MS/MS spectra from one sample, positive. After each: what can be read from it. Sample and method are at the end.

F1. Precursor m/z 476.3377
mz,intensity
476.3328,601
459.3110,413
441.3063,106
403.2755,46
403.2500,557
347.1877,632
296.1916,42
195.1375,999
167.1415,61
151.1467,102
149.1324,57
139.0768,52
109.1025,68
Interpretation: Losses from the precursor: NH3 to 459.3110. By mass alone: 149.1324 C11H17+. No formula scored well. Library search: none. tR 2.4 min.

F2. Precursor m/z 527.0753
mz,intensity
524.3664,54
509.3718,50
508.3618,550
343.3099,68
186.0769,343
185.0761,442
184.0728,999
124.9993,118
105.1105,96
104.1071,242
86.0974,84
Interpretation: By mass alone: 104.1071 C5H14NO+, 86.0974 C5H12N+. No formula scored well. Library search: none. tR 2.4 min.

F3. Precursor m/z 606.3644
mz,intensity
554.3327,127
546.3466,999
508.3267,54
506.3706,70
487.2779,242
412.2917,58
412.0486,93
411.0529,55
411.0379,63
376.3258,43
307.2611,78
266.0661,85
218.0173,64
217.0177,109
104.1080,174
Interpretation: Losses from the precursor: C2H4O2 to 546.3466. By mass alone: 104.1080 C5H14NO+. No formula scored well. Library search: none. tR 2.4 min.

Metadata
Organism or sample type: Mus musculus
Health: diabetic
Method: positive ion mode
Genotype: db/db diabetic
Material: Plasma
Dataset: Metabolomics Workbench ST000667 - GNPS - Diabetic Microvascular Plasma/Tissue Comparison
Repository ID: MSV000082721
